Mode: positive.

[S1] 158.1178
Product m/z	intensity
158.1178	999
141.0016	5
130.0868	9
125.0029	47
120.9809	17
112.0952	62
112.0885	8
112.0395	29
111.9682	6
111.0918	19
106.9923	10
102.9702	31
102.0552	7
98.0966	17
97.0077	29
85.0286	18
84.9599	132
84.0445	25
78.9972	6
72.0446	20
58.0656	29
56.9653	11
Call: Composition C8H16NO2+; not identified further. This ion alone may not settle the call. Retention time: 1.5 min.

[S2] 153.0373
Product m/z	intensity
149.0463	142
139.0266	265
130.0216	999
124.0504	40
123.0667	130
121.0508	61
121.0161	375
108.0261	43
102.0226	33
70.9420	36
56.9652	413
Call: Unassigned. Retention time: 4.7 min.

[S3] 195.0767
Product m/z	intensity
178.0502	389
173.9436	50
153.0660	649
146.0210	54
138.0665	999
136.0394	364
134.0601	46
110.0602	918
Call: C9H11N2O3+; most likely C9H10N2O3 as [M+H]+. No structure assigned. (p = 0.78). Retention time: 5.1 min.
Fragment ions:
  m/z 110.0602 C6H8NO+ (loss of C3H3NO2)
  m/z 134.0601 C8H8NO+ (loss of CH3NO2)
  m/z 136.0394 C7H6NO2+ (loss of C2H5NO)
  m/z 153.0660 C7H9N2O2+ (loss of C2H2O)
  m/z 178.0502 C9H8NO3+ (loss of NH3)
Ranked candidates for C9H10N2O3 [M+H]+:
  0.13 CC(=O)Nc1cc(C(N)=O)ccc1O (in silico)
  0.07 CC(=O)Nc1ccc(C(N)=O)cc1O (in silico)
  0.80 not listed

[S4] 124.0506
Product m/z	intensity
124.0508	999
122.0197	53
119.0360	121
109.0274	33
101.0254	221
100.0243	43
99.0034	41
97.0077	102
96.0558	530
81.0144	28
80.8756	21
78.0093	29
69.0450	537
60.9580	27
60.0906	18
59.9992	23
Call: C5H6N3O+; most likely C5H5N3O as [M+H]+. No structure assigned. (p = 0.87). Retention time: 5.7 min.
Fragment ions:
  m/z 69.0450 C3H5N2+ (loss of C2HNO)
  m/z 78.0093 C3N3+ (loss of C2H6O)
  m/z 96.0558 C4H6N3+ (loss of CO)
  m/z 124.0508 C5H6N3O+ precursor

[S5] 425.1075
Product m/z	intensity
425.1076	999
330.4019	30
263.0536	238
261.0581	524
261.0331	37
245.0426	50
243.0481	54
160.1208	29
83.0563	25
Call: Tentative formulas, best first: C16H23N2NaO8P+ (86% of fragment height). Retention time: 5.7 min.

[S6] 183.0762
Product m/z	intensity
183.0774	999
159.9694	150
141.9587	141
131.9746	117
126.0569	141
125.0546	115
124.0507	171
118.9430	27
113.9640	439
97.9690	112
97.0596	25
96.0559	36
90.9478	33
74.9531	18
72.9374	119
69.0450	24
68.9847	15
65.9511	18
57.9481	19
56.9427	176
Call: Small ions: 124.0507 C5H6N3O+, 69.0450 C3H5N2+. Retention time: 5.7 min.

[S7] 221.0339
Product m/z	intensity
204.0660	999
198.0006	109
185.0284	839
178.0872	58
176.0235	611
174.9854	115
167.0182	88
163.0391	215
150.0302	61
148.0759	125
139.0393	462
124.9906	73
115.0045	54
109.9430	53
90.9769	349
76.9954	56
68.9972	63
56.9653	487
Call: Small ions: 139.0393 C7H7O3+. Retention time: 6.0 min.

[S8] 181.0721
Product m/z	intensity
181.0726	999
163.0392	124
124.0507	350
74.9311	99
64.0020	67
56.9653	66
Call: C7H9N4O2+; most likely C7H8N4O2 as [M+H]+. No structure assigned. Retention time: 6.7 min.

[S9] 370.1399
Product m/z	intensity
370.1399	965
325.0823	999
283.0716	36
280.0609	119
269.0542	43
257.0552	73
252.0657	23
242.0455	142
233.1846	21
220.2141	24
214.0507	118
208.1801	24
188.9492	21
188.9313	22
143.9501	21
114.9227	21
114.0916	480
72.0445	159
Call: Best ion formula, uncertain: C19H20N3O5+. (p = 0.70). Retention time: 15.7 min.
Fragment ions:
  m/z 72.0445 C3H6NO+
  m/z 114.0916 C6H12NO+
  m/z 214.0507 C12H8NO3+
  m/z 242.0455 C13H8NO4+
  m/z 257.0552 C13H9N2O4+
  m/z 280.0609 C16H10NO4+ (loss of C3H10N2O)
  m/z 325.0823 C17H13N2O5+ (loss of C2H7N)
  m/z 370.1399 C19H20N3O5+ precursor

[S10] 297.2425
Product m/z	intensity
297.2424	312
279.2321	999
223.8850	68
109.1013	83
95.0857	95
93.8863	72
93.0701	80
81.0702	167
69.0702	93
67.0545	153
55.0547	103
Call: Tentatively the lipid FA 18:2;O (C18H32O3, [M+H]+). (p = 0.52). Retention time: 16.3 min.
Fragment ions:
  m/z 55.0547 C4H7+
  m/z 67.0545 C5H7+
  m/z 69.0702 C5H9+
  m/z 81.0702 C6H9+
  m/z 93.0701 C7H9+
  m/z 95.0857 C7H11+
  m/z 109.1013 C8H13+
  m/z 279.2321 C18H31O2+ (loss of H2O)
  m/z 297.2424 C18H33O3+ precursor

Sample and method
Organism: Camellia sinensis
MS platform: Thermo Q-Exactive Focus
Material: dark tea leaves
Treatment: Liubao tea
Factory: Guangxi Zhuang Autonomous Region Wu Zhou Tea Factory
Time: 4 years storage
Dataset: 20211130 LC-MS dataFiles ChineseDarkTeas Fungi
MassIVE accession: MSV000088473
